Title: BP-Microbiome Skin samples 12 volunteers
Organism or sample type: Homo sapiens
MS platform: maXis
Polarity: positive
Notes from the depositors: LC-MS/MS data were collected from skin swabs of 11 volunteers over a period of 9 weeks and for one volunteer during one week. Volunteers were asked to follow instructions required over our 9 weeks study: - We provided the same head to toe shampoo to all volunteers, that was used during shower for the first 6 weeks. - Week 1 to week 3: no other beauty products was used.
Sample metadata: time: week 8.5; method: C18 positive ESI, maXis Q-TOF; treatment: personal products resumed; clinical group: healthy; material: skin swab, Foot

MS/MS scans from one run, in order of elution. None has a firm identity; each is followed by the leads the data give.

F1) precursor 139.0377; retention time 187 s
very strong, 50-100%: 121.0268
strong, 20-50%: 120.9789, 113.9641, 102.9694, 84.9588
Best ion formula, uncertain: C7H7O3+. This scan alone may not settle the call.

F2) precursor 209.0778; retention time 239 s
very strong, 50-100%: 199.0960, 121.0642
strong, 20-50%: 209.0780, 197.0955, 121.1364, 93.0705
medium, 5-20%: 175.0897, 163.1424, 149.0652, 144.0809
Neutral losses: H2S to 175.0897. Low-mass fragments fit 93.0705 C7H9+.

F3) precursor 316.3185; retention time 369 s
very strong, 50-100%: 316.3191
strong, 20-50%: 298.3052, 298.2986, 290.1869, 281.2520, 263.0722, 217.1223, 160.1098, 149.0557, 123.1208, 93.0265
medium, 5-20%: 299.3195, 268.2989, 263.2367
Best ion formula, uncertain: C19H42NO2+. This scan alone may not settle the call. Some main peaks are unassigned, so the spectrum may be mixed.

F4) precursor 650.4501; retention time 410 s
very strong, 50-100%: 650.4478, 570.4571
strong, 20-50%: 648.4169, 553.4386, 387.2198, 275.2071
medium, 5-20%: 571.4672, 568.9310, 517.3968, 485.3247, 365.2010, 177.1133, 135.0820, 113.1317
Low-mass fragments fit 113.1317 C8H17+.

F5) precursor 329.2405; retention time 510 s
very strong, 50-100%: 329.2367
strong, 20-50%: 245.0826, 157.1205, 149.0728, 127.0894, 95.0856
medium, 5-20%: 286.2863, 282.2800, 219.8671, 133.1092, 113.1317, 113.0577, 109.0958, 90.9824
Low-mass fragments fit 113.1317 C8H17+, 95.0856 C7H11+.

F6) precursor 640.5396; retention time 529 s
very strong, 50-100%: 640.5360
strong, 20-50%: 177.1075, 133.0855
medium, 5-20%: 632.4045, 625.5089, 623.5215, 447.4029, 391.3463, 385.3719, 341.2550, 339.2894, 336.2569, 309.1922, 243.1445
Best ion formula, uncertain: C34H74NO9+. This scan alone may not settle the call.

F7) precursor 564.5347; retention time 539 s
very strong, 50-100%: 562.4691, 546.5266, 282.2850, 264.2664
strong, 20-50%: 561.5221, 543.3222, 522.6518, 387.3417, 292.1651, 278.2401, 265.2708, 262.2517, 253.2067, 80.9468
Best ion formula, uncertain: C36H70NO3+. Some main peaks are unassigned, so the spectrum may be mixed.

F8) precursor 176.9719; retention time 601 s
very strong, 50-100%: 176.9693 [CH7O6P2+ (precursor)], 159.9692, 158.9600 [CH5O5P2+], 146.9630, 141.9576, 128.9498 [H3O4P2+], 113.9638, 97.9687
strong, 20-50%: 157.9738, 153.9542, 148.9790, 107.9753
medium, 5-20%: 163.9842, 130.9687
Best ion formula, uncertain: CH7O6P2+.
Ranked candidates for CH6O6P2 [M+H]+: Medronic acid, O=P(O)(O)CP(=O)(O)O 50%; none of these 50%
